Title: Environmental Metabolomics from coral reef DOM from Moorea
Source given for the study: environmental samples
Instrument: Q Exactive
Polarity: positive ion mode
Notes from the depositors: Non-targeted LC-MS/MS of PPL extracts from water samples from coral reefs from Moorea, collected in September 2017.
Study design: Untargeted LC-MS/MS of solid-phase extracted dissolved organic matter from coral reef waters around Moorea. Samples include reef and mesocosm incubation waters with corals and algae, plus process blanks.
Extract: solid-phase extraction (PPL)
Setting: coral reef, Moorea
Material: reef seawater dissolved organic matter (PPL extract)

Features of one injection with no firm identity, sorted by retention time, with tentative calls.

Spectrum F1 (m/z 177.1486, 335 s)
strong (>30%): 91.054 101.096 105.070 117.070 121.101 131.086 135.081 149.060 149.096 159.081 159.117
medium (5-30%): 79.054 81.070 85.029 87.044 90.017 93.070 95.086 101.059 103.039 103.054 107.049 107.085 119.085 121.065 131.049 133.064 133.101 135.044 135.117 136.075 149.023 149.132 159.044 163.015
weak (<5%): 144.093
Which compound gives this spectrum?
Ion C9H21O3+, likely [M+H]+ of C9H20O3; structure open.

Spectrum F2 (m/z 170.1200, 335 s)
strong (>30%): 79.054 [C6H7+ (C3H9NO2 lost)] 83.086 [C6H11+ (C3H5NO2 lost)] 97.101 [C7H13+ (C2H3NO2 lost)] 107.086 [C8H11+ (CH5NO2 lost)] 124.112 [C8H14N+ (CH2O2 lost)] 125.096 [C8H13O+ (CH3NO lost)] 135.080 [C9H11O+ (H2O + NH3 lost)] 142.123 [C8H16NO+ (CO lost)] 170.118 [C9H16NO2+ (precursor)]
medium (5-30%): 81.070 [C6H9+ (C3H7NO2 lost)] 82.065 [C5H8N+ (C4H8O2 lost)] 83.049 [C5H7O+ (C4H9NO lost)] 86.060 [C4H8NO+ (C5H8O lost)] 92.049 [C6H6N+ (C3H10O2 lost)] 93.070 [C7H9+ (C2H7NO2 lost)] 100.076 [C5H10NO+ (C4H6O lost)] 100.112 [C6H14N+ (C3H2O2 lost)] 109.065 [C7H9O+ (C2H7NO lost)] 109.101 [C8H13+ (CH3NO2 lost)] 110.060 [C6H8NO+ (C3H8O lost)] 110.068 111.044 [C6H7O2+ (C3H9N lost)] 111.080 [C7H11O+ (C2H5NO lost)] 114.055 [C5H8NO2+ (C4H8 lost)] 124.084 128.071 [C6H10NO2+ (C3H6 lost)] 138.001 138.063 146.961 152.107 [C9H14NO+ (H2O lost)] 152.144 153.091 [C9H13O2+ (NH3 lost)] 161.096
weak (<5%): 91.054 128.951 152.071
Best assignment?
Ion C9H16NO2+, likely [M+H]+ of C9H15NO2; structure open. Estimated probability 0.81.

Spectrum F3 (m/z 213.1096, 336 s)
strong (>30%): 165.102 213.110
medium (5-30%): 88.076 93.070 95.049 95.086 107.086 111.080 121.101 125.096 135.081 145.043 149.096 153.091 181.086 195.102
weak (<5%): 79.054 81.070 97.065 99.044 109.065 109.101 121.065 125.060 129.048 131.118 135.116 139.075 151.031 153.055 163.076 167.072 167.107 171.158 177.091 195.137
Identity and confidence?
Composition C9H18NaO4+; not identified further. Another ion of the same compound would help confirm this.

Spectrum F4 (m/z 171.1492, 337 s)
strong (>30%): 89.071 [C3H9N2O+ (C6H10 lost)] 171.149 [C9H19N2O+ (precursor)]
medium (5-30%): 83.086 [C6H11+ (C3H8N2O lost)] 97.065 [C6H9O+ (C3H10N2 lost)]
weak (<5%): 93.070 [C7H9+ (C2H10N2O lost)] 95.085 [C7H11+ (C2H8N2O lost)] 107.086 [C8H11+ (CH8N2O lost)] 111.080 125.096 135.117 153.127
Which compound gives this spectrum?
Ion C9H19N2O+, likely [M+H]+ of C9H18N2O; structure open. Estimated probability 0.89.
Ranked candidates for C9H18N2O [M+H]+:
- 3-Cyclohexyl-1,1-dimethylurea, CN(C)C(=O)NC1CCCCC1, p=0.14
- 1-Cyclohexyl-3-ethylurea, CCNC(=O)NC1CCCCC1, p=0.05
- something else, p=0.81

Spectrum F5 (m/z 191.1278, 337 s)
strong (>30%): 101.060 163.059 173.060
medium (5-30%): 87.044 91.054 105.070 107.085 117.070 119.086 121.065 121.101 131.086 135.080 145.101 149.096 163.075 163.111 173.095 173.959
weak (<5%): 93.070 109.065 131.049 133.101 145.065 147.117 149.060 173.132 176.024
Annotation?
Ion C9H19O4+, likely [M+H]+ of C9H18O4; structure open.

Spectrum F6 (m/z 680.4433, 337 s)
strong (>30%): 89.060 [C4H9O2+] 133.086 [C6H13O3+]
medium (5-30%): 81.070 [C6H9+] 87.044 [C4H7O2+] 99.080 [C6H11O+] 143.107 [C8H15O2+] 177.112 [C8H17O4+] 187.133 [C10H19O3+] 283.174 663.417 [C30H63O15+ (NH3 lost)]
weak (<5%): 86.097 103.076 107.070 113.096 [C7H13O+] 131.070 [C6H11O3+] 175.097 221.139 231.160 239.149 327.201 447.347
Best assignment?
[M+NH4]+ of C30H62O15; a weak lead is OCCOCCOCCOCCOCCOCCOCCCCOCCOCCOCCOCCOCCOCCOCCO or something close to it. Estimated probability 0.52.
Ranked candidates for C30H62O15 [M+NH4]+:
- CCOCCOCCOCCOCCOCCOCCOCCOCCOCCOCCOCCOCCOCCOCCO, p=0.30
- OCCOCCOCCOCCOCCOCCOCCCCOCCOCCOCCOCCOCCOCCOCCO, p=0.17
- something else, p=0.53

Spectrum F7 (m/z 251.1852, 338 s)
strong (>30%): 89.060 [C4H9O2+] 161.081 162.084
medium (5-30%): 101.096 [C6H13O+] 111.044 [C6H7O2+] 112.047 115.075 [C6H11O2+] 116.079 129.055 [C6H9O3+] 130.058 133.086 [C6H13O3+] 137.096 [C9H13O+] 143.070 144.074 145.122 [C8H17O2+] 195.123 [C8H19O5+ (C4H8 lost)] 205.122 233.116 251.187 [C12H27O5+ (precursor)]
weak (<5%): 83.049 83.086 [C6H11+] 97.065 105.070 107.070 [C4H11O3+] 107.085 109.065 [C7H9O+] 119.086 [C9H11+] 145.102 149.096 159.117 163.075 173.096 177.112 [C8H17O4+ (C4H10O lost)] 187.112 191.070 191.106
Best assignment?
[M+H]+ of C12H26O5; best candidate, uncertain: Tetraethyleneglycol monobutyl ether, CCCCOCCOCCOCCOCCO. Likely class: Organooxygen compounds. Estimated probability 0.51.
Ranked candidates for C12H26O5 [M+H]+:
- Tetraethyleneglycol monobutyl ether, CCCCOCCOCCOCCOCCO, p=0.51
- something else, p=0.49

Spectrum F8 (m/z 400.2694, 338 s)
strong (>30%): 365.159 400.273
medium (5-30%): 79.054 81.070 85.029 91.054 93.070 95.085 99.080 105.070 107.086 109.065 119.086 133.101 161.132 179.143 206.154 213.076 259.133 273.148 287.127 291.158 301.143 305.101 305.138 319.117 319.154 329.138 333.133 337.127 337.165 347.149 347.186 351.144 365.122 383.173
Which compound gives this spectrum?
By mass alone: 161.132 C12H17+, 133.101 C10H13+, 119.086 C9H11+, 109.065 C7H9O+, 107.086 C8H11+, 105.070 C8H9+, 99.080 C6H11O+, 95.085 C7H11+, 93.070 C7H9+, 91.054 C7H7+, 85.029 C4H5O2+, 81.070 C6H9+, 79.054 C6H7+.

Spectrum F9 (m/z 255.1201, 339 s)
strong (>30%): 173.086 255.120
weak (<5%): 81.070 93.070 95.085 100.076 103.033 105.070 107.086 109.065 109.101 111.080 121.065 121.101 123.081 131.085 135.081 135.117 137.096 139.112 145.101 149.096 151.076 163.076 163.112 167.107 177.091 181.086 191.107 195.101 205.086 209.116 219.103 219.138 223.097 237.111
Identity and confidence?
Tentative composition C11H20NaO5+. A better scan would help confirm this.

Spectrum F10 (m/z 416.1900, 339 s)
strong (>30%): 275.128 [C16H19O4+] 303.122 [C17H19O5+] 317.138 [C18H21O5+ (CH9NO4 lost)] 321.133 [C17H21O6+ (C2H9NO3 lost)] 335.149 [C18H23O6+ (CH7NO3 lost)] 349.128 [C18H21O7+ (CH9NO2 lost)] 353.159 [C18H25O7+ (CH5NO2 lost)] 363.143 [C19H23O7+ (2 H2O + NH3 lost)] 363.181 367.138 [C18H23O8+ (CH7NO lost)] 381.154 [C19H25O8+ (H2O + NH3 lost)] 399.168
medium (5-30%): 83.049 [C5H7O+] 123.081 [C8H11O+] 161.096 [C11H13O+] 173.096 [C12H13O+] 189.091 [C12H13O2+] 215.107 [C14H15O2+] 219.102 [C13H15O3+] 229.123 233.117 [C14H17O3+] 243.100 257.119 261.112 271.132 [C17H19O3+] 285.112 [C17H17O4+] 289.107 [C16H17O5+] 289.143 [C17H21O4+] 293.138 [C16H21O5+] 307.117 317.174 331.117 [C18H19O6+ (CH11NO3 lost)] 335.186 339.144 [C17H23O7+ (C2H7NO2 lost)] 345.135 345.165
Which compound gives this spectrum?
Ion C19H30NO9+, likely [M+NH4]+ of C19H26O9; structure open. Estimated probability 0.89.

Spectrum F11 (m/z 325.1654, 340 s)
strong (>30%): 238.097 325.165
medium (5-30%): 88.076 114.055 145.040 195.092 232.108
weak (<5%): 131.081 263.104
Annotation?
Probably not a sample metabolite as such: calcium adduct ion, CaC12H28N3O3Na+. Estimated probability 0.56.

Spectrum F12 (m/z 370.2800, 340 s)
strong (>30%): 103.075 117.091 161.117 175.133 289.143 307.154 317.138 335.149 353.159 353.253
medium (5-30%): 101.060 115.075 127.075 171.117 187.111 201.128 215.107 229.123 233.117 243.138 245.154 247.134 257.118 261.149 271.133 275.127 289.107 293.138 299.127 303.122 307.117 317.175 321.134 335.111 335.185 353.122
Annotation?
Ion C17H40NO7+, likely [M+NH4]+ of C17H36O7; structure open. Some main peaks are unassigned, so the spectrum may be mixed.

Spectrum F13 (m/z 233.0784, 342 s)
strong (>30%): 123.080 [C8H11O+] 151.075 [C9H11O2+ (C2H3NaO2 lost)] 233.079 [C11H14NaO4+ (precursor)]
medium (5-30%): 95.086 [C7H11+] 105.070 [C8H9+] 183.102
weak (<5%): 81.070 133.065 [C9H9O+] 173.096 215.128
Identity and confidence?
Tentative composition C11H14NaO4+. Estimated probability 0.50.

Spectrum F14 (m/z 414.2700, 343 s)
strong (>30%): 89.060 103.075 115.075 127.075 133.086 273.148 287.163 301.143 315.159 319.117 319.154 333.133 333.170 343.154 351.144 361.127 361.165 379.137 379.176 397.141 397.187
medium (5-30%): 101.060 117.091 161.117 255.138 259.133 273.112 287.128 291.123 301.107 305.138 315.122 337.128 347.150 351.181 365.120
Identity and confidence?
Composition C18H40NO9+; not identified further. A better scan would help confirm this. Some main peaks are unassigned, so the spectrum may be mixed.

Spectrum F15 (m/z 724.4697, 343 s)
strong (>30%): 89.060 [C4H9O2+] 133.086 [C6H13O3+]
medium (5-30%): 81.070 [C6H9+] 87.044 [C4H7O2+] 99.080 [C6H11O+] 143.107 [C8H15O2+] 177.112 [C8H17O4+] 187.133 [C10H19O3+] 707.444 [C32H67O16+ (NH3 lost)]
weak (<5%): 86.097 103.076 107.070 113.096 117.091 131.071 151.097 175.097 221.139 231.160 239.150 283.175 327.202 447.349
Identity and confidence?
Tentative composition C32H70NO16+. Estimated probability 0.59.
Ranked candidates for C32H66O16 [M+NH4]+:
- OCCOCCOCCOCCOCCOCCOCCOCCCCOCCOCCOCCOCCOCCOCCOCCO (in silico), p=0.11
- CCOCCOCCOCCOCCOCCOCCOCCOCCOCCOCCOCCOCCOCCOCCOCCO, p=0.04
- something else, p=0.85

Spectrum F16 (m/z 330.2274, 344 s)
strong (>30%): 109.101 [C8H13+] 127.112 [C8H15O+]
medium (5-30%): 81.070 [C6H9+] 85.029 [C4H5O2+] 95.085 [C7H11+] 105.070 [C8H9+] 119.086 [C9H11+] 125.060 [C7H9O2+] 133.101 [C10H13+] 145.049 [C6H9O4+] 189.091 191.107 203.107 207.101 209.060 217.086 217.124 221.117 225.147 231.138 [C15H19O2+ (C2H13NO3 lost)] 235.097 235.133 [C14H19O3+ (C3H13NO2 lost)] 249.113 249.149 [C15H21O3+ (C2H11NO2 lost)] 253.109 263.127 267.123 271.155 [C14H23O5+ (C3H9N lost)] 277.107 277.143 281.105 281.136 295.117 295.154 313.128 313.164
Best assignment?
Tentative composition C17H32NO5+. Estimated probability 0.72.
